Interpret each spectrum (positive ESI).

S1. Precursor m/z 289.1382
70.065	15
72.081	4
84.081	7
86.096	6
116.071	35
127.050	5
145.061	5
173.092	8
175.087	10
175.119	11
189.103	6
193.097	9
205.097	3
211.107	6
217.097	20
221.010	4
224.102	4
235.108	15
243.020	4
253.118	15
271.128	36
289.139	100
C12H21N2O6+; most likely C12H20N2O6 as [M+H]+. No structure assigned. This scan alone may not settle the call. RT 99 s.
Assigned peaks: 70.065: C4H8N+; 72.081: C4H10N+; 84.081: C5H10N+; 86.096: C5H12N+; 116.071: C5H10NO2+; 127.050: C5H7N2O2+; 145.061: C5H9N2O3+; 173.092: C7H13N2O3+; 175.087: C10H11N2O+; 189.103: C11H13N2O+; 193.097: C10H13N2O2+; 205.097: C11H13N2O2+; 211.107: C10H15N2O3+; 217.097: C12H13N2O2+; 235.108: C12H15N2O3+; 253.118: C12H17N2O4+; 271.128: C12H19N2O5+; 289.139: C12H21N2O6+ precursor
Candidates for C12H20N2O6 [M+H]+, with the chance of each: 11% 4-[6-(2,3,4-trihydroxybutyl)pyrazin-2-yl]butane-1,2,3-triol, OCC(O)C(O)Cc1cncc(CC(O)C(O)CO)n1; 8% 1-[5-(3,4-dihydroxybutyl)pyrazin-2-yl]butane-1,2,3,4-tetrol, OCC(O)CCc1cnc(C(O)C(O)C(O)CO)cn1; 5% 4-[5-(2,3,4-trihydroxybutyl)pyrazin-2-yl]butane-1,2,3-triol, OCC(O)C(O)Cc1cnc(CC(O)C(O)CO)cn1 (in silico); 3% 1-[5-(4,4-dihydroxybutyl)pyrazin-2-yl]butane-1,2,3,4-tetrol, OCC(O)C(O)C(O)c1cnc(CCCC(O)O)cn1; 73% none of these

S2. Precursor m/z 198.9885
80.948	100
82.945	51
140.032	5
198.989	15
Likely inorganic or metal-containing ion. RT 35 s.

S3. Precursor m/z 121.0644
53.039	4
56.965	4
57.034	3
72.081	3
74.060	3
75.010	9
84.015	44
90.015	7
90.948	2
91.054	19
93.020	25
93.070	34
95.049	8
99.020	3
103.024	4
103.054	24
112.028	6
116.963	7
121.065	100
Composition C8H9O+; not identified further. RT 55 s.

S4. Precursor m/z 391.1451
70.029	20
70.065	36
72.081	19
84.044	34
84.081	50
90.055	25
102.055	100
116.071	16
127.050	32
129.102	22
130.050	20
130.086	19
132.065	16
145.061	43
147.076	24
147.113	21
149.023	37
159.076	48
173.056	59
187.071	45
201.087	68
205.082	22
C14H23N4O9+; most likely C14H22N4O9 as [M+H]+. No structure assigned. RT 44 s.
Assigned peaks: 70.029: C3H4NO+; 70.065: C4H8N+; 72.081: C4H10N+; 84.044: C4H6NO+; 84.081: C5H10N+; 90.055: C3H8NO2+; 102.055: C4H8NO2+; 116.071: C5H10NO2+; 127.050: C5H7N2O2+; 129.102: C6H13N2O+; 130.050: C5H8NO3+; 130.086: C6H12NO2+; 132.065: C5H10NO3+; 145.061: C5H9N2O3+; 147.076: C5H11N2O3+; 147.113: C6H15N2O2+; 149.023: C8H5O3+; 159.076: C6H11N2O3+; 173.056: C6H9N2O4+; 187.071: C7H11N2O4+; 201.087: C8H13N2O4+; 205.082: C7H13N2O5+
Candidates for C14H22N4O9 [M+H]+, with the chance of each: 28% CC(NC(=O)C(CCC(=O)O)NC(=O)CNC(=O)C(N)CC(=O)O)C(=O)O; 5% CC(NC(=O)C(CCC(=O)O)NC(=O)C(CC(=O)O)NC(=O)CN)C(=O)O (in silico); 67% none of these

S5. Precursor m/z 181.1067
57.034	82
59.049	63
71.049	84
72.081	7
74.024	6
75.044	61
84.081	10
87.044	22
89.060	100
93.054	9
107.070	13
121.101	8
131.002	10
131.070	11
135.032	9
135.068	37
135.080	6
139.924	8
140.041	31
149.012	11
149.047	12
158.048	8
Low-mass fragments fit 107.070 C4H11O3+, 93.054 C3H9O3+, 89.060 C4H9O2+, 84.081 C5H10N+, 75.044 C3H7O2+, 72.081 C4H10N+, 59.049 C3H7O+. Often a marker: 89.060 (polyethylene glycol unit); isomers are possible. RT 45 s.

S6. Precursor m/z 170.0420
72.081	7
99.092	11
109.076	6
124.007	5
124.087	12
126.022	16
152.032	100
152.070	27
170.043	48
Likely glutamic acid, NC(CCC(=O)O)C(=O)O (C5H9NO4, [M+Na]+). Class: Carboxylic acids and derivatives. RT 38 s.
Assigned peaks: 152.032: C5H7NNaO3+; 170.043: C5H9NNaO4+ precursor
Candidates for C5H9NO4 [M+Na]+, with the chance of each: 88% glutamic acid, NC(CCC(=O)O)C(=O)O; 12% none of these

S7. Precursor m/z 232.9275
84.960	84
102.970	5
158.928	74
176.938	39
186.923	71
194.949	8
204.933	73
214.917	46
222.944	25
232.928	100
Likely inorganic or metal-containing ion. RT 33 s.

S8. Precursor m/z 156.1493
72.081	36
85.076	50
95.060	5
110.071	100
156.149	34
Tentative composition C8H18N3+. RT 37 s.

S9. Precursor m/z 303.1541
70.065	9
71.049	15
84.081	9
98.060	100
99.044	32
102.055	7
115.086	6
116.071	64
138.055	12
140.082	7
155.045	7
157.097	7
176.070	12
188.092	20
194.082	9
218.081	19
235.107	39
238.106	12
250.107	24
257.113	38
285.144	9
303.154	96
Tentatively Mycosporine glutaminol, COC1=C(NC(CO)CCC(N)=O)CC(O)(CO)CC1=O (C13H22N2O6, [M+H]+). RT 78 s.
Assigned peaks: 70.065: C4H8N+; 71.049: C4H7O+; 84.081: C5H10N+; 98.060: C5H8NO+; 99.044: C5H7O2+; 102.055: C4H8NO2+; 115.086: C5H11N2O+; 116.071: C5H10NO2+; 138.055: C7H8NO2+; 155.045: C6H7N2O3+; 157.097: C7H13N2O2+; 176.070: C10H10NO2+; 188.092: C8H14NO4+; 194.082: C10H12NO3+; 218.081: C12H12NO3+; 235.107: C12H15N2O3+; 238.106: C12H16NO4+; 250.107: C13H16NO4+; 257.113: C11H17N2O5+; 285.144: C13H21N2O5+; 303.154: C13H23N2O6+ precursor
Candidates for C13H22N2O6 [M+H]+, with the chance of each: 61% Mycosporine glutaminol, COC1=C(NC(CO)CCC(N)=O)CC(O)(CO)CC1=O; 7% Mycosporine-ornithine, COC1=C(NCCCC(N)C(=O)O)CC(O)(CO)CC1=O; 32% none of these

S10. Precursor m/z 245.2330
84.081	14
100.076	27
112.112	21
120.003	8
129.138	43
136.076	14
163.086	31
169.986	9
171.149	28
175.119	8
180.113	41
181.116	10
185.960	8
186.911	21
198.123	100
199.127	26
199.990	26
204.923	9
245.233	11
Tentative composition C12H29N4O+. Some main peaks are unassigned, so the spectrum may be mixed. RT 37 s.

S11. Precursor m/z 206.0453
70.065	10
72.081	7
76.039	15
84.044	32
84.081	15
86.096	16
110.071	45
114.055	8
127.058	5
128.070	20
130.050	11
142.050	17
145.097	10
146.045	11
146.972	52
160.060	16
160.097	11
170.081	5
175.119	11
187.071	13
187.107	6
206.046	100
Likely choline sulfate, C[N+](C)(C)CCOS(=O)(=O)[O-] (C5H13NO4S, [M+Na]+). Class: Organic sulfuric acids and derivatives. Another ion of the same compound would help confirm this. RT 40 s.
Assigned peaks: 70.065: C4H8N+; 72.081: C4H10N+; 76.039: C2H6NO2+; 84.044: C4H6NO+; 84.081: C5H10N+; 86.096: C5H12N+; 114.055: C5H8NO2+; 130.050: C5H8NO3+; 146.972: C2H4NaO4S+; 206.046: C5H13NNaO4S+ precursor

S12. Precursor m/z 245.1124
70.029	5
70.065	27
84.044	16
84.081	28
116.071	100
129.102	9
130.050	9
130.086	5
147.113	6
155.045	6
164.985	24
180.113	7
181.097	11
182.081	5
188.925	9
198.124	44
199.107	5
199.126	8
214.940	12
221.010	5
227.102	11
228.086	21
C10H17N2O5+; most likely C10H16N2O5 as [M+H]+. No structure assigned. RT 48 s.
Assigned peaks: 70.029: C3H4NO+; 70.065: C4H8N+; 84.044: C4H6NO+; 84.081: C5H10N+; 116.071: C5H10NO2+; 129.102: C6H13N2O+; 130.050: C5H8NO3+; 130.086: C6H12NO2+; 147.113: C6H15N2O2+; 155.045: C6H7N2O3+; 181.097: C9H13N2O2+; 182.081: C9H12NO3+; 199.107: C9H15N2O3+; 227.102: C10H15N2O4+; 228.086: C10H14NO5+
Candidates for C10H16N2O5 [M+H]+, with the chance of each: 20% Glu-Pro, NC(CCC(=O)O)C(=O)N1CCCC1C(=O)O; 3% gamma-Glutamylproline, NC(CCC(=O)N1CCCC1C(=O)O)C(=O)O; 77% none of these

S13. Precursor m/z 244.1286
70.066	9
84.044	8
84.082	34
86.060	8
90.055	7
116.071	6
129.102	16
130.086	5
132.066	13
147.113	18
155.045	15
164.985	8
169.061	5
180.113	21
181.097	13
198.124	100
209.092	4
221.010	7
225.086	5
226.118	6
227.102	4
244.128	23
Tentative composition C10H18N3O4+. RT 46 s.
Assigned peaks: 70.066: C4H8N+; 84.044: C4H6NO+; 84.082: C5H10N+; 86.060: C4H8NO+; 90.055: C3H8NO2+; 116.071: C5H10NO2+; 129.102: C6H13N2O+; 130.086: C6H12NO2+; 132.066: C5H10NO3+; 147.113: C6H15N2O2+; 155.045: C6H7N2O3+; 169.061: C7H9N2O3+; 180.113: C9H14N3O+; 181.097: C9H13N2O2+; 198.124: C9H16N3O2+; 209.092: C10H13N2O3+; 226.118: C10H16N3O3+; 227.102: C10H15N2O4+; 244.128: C10H18N3O4+ precursor

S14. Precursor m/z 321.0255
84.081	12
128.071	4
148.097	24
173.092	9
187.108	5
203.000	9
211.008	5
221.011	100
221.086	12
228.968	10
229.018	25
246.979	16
Low-mass fragments fit 84.081 C5H10N+. RT 81 s.

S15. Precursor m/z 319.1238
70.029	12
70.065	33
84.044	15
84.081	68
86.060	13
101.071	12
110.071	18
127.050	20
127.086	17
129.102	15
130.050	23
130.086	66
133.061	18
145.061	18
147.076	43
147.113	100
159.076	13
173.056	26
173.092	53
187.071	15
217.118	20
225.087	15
C11H19N4O7+; most likely C11H18N4O7 as [M+H]+. No structure assigned. This scan alone may not settle the call. RT 41 s.
Assigned peaks: 70.029: C3H4NO+; 70.065: C4H8N+; 84.044: C4H6NO+; 84.081: C5H10N+; 86.060: C4H8NO+; 101.071: C4H9N2O+; 110.071: C5H8N3+; 127.050: C5H7N2O2+; 127.086: C6H11N2O+; 129.102: C6H13N2O+; 130.050: C5H8NO3+; 130.086: C6H12NO2+; 133.061: C4H9N2O3+; 145.061: C5H9N2O3+; 147.076: C5H11N2O3+; 147.113: C6H15N2O2+; 159.076: C6H11N2O3+; 173.056: C6H9N2O4+; 173.092: C7H13N2O3+; 187.071: C7H11N2O4+; 217.118: C9H17N2O4+; 225.087: C10H13N2O4+

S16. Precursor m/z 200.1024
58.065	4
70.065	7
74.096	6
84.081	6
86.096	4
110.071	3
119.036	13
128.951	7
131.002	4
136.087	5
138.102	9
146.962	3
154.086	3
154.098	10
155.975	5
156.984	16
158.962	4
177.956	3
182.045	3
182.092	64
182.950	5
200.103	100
Tentative composition C8H14N3O3+. RT 87 s.
Assigned peaks: 58.065: C3H8N+; 70.065: C4H8N+; 74.096: C4H12N+; 84.081: C5H10N+; 86.096: C5H12N+; 110.071: C5H8N3+; 119.036: C7H5NO+•; 136.087: C7H10N3+; 138.102: C7H12N3+; 154.098: C7H12N3O+; 182.092: C8H12N3O2+; 200.103: C8H14N3O3+ precursor

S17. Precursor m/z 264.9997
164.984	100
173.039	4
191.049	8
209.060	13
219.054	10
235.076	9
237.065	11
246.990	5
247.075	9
Tentative formulas, best first: C8H9O8S+ 0.20. RT 88 s.

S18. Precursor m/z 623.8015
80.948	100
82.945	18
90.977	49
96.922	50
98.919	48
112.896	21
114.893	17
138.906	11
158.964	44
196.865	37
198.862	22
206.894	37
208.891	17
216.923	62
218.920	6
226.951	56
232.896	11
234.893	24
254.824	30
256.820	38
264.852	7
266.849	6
Likely inorganic or metal-containing ion. RT 35 s.

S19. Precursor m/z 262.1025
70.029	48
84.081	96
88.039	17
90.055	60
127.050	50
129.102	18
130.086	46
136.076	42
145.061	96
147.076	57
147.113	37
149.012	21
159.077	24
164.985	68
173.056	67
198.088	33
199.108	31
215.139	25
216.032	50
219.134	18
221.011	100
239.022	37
C9H16N3O6+; most likely C9H15N3O6 as [M+H]+. No structure assigned. This scan alone may not settle the call. RT 51 s.
Assigned peaks: 70.029: C3H4NO+; 84.081: C5H10N+; 88.039: C3H6NO2+; 90.055: C3H8NO2+; 127.050: C5H7N2O2+; 129.102: C6H13N2O+; 130.086: C6H12NO2+; 136.076: C8H10NO+; 145.061: C5H9N2O3+; 147.076: C5H11N2O3+; 147.113: C6H15N2O2+; 159.077: C6H11N2O3+; 173.056: C6H9N2O4+; 198.088: C8H12N3O3+

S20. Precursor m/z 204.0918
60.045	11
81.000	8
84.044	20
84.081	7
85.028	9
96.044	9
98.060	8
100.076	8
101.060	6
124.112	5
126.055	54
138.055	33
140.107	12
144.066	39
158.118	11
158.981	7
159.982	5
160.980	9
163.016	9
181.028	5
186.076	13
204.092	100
Low-mass fragments fit 158.118 C8H16NO2+, 124.112 C8H14N+, 96.044 C5H6NO+, 84.044 C4H6NO+, 60.045 C2H6NO+. Often a marker: 84.044 (glutamate or glutamine fragment); isomers are possible. RT 69 s.

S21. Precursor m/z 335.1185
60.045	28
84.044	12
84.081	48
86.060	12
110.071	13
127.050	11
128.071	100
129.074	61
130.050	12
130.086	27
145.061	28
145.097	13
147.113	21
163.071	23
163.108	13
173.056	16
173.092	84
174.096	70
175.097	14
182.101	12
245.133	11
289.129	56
Low-mass fragments fit 173.092 C7H13N2O3+, 163.108 C6H15N2O3+, 147.113 C6H15N2O2+, 145.097 C6H13N2O2+, 145.061 C5H9N2O3+, 130.086 C6H12NO2+, 130.050 C5H8NO3+, 128.071 C6H10NO2+, 127.050 C5H7N2O2+, 110.071 C5H8N3+, 86.060 C4H8NO+, 84.081 C5H10N+, 84.044 C4H6NO+, 60.045 C2H6NO+. Often a marker: 84.081 (lysine or pipecolate immonium); isomers are possible. RT 41 s.

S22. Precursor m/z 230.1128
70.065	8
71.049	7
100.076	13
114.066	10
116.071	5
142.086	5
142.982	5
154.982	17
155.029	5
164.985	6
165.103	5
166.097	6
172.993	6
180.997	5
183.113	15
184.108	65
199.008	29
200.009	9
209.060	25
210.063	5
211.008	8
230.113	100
C9H16N3O4+; most likely C9H15N3O4 as [M+H]+. No structure assigned. RT 57 s.

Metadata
Source: Nasua nasua
MS platform: Q Exactive
Material: feces
Extract: 50% methanol
Method: LC-MS/MS, Q Exactive, DDA
Title: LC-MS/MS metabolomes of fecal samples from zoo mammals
